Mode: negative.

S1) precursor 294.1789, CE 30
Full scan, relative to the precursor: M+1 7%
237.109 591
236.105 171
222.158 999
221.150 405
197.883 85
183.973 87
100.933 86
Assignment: Composition C17H25O4-; not identified further. The selected precursor is its M+1 isotope peak. RT = 383 s

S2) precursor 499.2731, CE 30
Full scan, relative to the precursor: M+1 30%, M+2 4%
499.273 999 C26H43O7S- precursor
419.315 21
283.264 650 C18H35O2-
80.965 14
79.957 38
Assignment: Ion formula probably C26H43O7S-. RT = 383 s

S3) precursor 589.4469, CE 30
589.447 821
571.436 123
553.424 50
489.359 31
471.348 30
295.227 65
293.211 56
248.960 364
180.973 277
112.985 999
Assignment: Ion formula probably C36H61O6-. This ion alone may not settle the call. Some main peaks are unassigned, so the spectrum may be mixed. The spectrum may be mixed. RT = 384 s

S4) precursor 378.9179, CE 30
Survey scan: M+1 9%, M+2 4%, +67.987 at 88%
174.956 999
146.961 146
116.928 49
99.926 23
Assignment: Likely inorganic or metal-containing ion. This scan alone may not settle the call. RT = 384 s

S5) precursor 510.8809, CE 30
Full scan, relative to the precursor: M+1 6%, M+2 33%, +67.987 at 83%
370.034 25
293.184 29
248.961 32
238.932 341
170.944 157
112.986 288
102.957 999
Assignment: Likely inorganic or metal-containing ion. RT = 384 s

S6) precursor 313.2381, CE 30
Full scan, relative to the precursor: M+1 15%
313.238 999 C18H33O4- precursor
277.217 117 C18H29O2- loss of 2 H2O
255.233 229 C16H31O2- loss of C2H2O2
201.113 508 C10H17O4- loss of C8H16
183.138 279 C11H19O2- loss of C7H14O2
176.900 82
171.102 147 C9H15O3- loss of C9H18O
129.092 157 C7H13O2- loss of C11H20O2
102.956 71
75.008 209 C2H3O3-
Assignment: Likely the lipid FA 18:1;O2 (C18H34O4, [M-H]-). RT = 384 s

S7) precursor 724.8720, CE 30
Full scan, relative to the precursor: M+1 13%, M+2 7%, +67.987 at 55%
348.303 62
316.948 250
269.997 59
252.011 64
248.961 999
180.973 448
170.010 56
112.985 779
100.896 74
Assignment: Probably not a sample metabolite as such: salt cluster ion, C11H7O18F6Na8-. RT = 384 s

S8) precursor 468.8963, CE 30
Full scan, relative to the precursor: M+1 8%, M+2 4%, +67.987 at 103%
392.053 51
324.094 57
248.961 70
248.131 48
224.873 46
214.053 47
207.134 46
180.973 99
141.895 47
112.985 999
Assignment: Probably not a sample metabolite as such: salt cluster ion, C7H3O10F6Na3K-. RT = 384 s

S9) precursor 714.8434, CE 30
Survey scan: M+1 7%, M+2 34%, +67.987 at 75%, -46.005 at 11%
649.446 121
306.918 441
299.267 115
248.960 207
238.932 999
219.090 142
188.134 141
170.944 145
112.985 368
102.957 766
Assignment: Probably not a sample metabolite as such: salt cluster ion, C10H10O20ClNa10-. RT = 384 s

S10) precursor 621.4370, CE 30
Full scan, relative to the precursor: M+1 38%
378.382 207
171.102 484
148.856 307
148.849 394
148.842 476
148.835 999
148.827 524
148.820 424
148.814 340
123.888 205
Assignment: Composition C36H61O8-; not identified further. This scan alone may not settle the call. Some main peaks are unassigned, so the spectrum may be mixed. RT = 385 s

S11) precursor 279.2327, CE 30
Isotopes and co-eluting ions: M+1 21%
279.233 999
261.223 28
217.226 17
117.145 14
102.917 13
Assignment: Composition C18H31O2-; not identified further. May be an in-source fragment. RT = 385 s

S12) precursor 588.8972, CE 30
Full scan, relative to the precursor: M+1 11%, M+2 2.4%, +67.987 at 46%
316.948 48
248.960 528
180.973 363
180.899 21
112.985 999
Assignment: Likely inorganic or metal-containing ion. RT = 385 s

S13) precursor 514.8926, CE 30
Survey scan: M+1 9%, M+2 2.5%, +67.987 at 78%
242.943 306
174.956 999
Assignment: Likely inorganic or metal-containing ion. RT = 385 s

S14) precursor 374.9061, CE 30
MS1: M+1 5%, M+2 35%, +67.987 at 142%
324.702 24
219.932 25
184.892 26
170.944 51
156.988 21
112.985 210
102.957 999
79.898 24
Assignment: Probably not a sample metabolite as such: salt cluster ion, C5H5O10ClNa5-. RT = 385 s

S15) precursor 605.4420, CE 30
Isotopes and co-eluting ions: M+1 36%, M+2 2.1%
605.442 999 C36H61O7- precursor
587.431 107 C36H59O6- loss of H2O
311.223 239 C18H31O4-
295.227 84 C18H31O3-
293.212 266 C18H29O3-
291.196 103 C18H27O3-
248.960 110
211.134 97 C12H19O3-
171.102 250 C9H15O3-
112.985 294
Assignment: Ion formula probably C36H61O7-. RT = 386 s.
Ranked candidates for C36H62O7 [M-H]-: CCCCCC1OC1CC=CCCCCCCC(OC(=O)CCCCCCCC1OC1CC1OC1CCCCC)C(=O)O (in silico), p=0.07; CCCCCC1OC1CC=CCCCCCCC(OC(CCCCCCC=CCC1OC1CCCCC)C(=O)O)C(=O)O (in silico), p=0.04; not listed, p=0.89

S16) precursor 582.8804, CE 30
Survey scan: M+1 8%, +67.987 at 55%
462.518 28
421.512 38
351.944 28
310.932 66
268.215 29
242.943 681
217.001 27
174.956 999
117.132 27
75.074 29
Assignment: Likely inorganic or metal-containing ion. RT = 386 s

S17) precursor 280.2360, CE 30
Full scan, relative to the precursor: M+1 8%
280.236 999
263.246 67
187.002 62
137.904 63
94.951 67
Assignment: Composition C18H31O2-; not identified further. The selected precursor is its M+1 isotope peak. RT = 386 s

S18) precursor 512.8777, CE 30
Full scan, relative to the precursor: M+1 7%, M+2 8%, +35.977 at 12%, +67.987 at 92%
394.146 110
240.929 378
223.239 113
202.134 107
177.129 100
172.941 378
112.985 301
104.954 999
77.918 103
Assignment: Likely inorganic or metal-containing ion. RT = 386 s

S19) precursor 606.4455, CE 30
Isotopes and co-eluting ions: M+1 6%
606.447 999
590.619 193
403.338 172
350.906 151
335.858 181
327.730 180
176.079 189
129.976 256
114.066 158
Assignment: Ion formula probably C36H61O7-. The selected precursor is its M+1 isotope peak. RT = 386 s

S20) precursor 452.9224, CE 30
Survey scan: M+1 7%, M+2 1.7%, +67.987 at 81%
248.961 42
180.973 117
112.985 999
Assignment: Probably not a sample metabolite as such: salt cluster ion, C7H7O14Na6-. RT = 387 s

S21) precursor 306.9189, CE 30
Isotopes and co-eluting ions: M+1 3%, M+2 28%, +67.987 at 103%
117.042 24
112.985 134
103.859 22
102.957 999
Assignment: Likely inorganic or metal-containing ion. RT = 387 s

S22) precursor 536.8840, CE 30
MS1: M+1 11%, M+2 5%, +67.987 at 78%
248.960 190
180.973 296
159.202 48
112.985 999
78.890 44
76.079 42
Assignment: Likely inorganic or metal-containing ion. RT = 387 s

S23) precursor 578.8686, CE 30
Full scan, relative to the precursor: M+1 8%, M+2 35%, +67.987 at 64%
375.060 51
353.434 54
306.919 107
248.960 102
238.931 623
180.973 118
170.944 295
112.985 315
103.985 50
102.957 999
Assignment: Likely inorganic or metal-containing ion. RT = 387 s

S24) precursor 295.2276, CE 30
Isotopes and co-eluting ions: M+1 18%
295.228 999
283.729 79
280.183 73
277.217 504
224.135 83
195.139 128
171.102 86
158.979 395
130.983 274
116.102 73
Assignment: Composition C18H31O3-; not identified further. RT = 387 s

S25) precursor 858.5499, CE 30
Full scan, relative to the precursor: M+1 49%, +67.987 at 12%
827.262 64
798.532 188 C43H77NO10P- loss of C2H4O2
538.113 61
311.223 441 C18H31O4-
293.213 74 C18H29O3-
279.233 999 C18H31O2-
224.272 60
221.955 56
168.209 51
Assignment: Tentatively the lipid PC 36:4;O2 (C44H80NO10P, [M+HCOO]-). RT = 388 s

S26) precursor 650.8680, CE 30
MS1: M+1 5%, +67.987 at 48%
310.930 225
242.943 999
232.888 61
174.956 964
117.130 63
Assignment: Likely inorganic or metal-containing ion. This scan alone may not settle the call. RT = 388 s

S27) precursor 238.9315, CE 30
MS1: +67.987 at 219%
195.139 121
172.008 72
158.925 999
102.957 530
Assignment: Likely inorganic or metal-containing ion. This scan alone may not settle the call. RT = 388 s

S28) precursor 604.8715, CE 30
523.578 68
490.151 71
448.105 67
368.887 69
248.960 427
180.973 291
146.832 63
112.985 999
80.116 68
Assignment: Likely inorganic or metal-containing ion. The spectrum may be mixed. RT = 388 s

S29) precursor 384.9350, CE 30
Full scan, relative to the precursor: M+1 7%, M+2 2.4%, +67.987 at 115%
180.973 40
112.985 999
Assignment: Probably not a sample metabolite as such: salt cluster ion, C6O6F9Na2-. RT = 389 s

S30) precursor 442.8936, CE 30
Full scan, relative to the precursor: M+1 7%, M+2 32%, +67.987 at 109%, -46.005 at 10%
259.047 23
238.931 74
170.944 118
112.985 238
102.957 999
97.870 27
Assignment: Likely inorganic or metal-containing ion. RT = 389 s

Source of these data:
Species: Helicoverpa armigera
Instrument: Thermo Fusion Tribrid Orbitrap
Preparation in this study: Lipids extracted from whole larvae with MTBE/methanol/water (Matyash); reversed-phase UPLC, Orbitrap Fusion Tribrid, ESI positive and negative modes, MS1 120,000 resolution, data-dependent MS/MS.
Method: negative mode
Treatment: artificial diet (control)
Material: whole larvae
Time: early response (0.5-6 h)
Medium: artificial diet
Project: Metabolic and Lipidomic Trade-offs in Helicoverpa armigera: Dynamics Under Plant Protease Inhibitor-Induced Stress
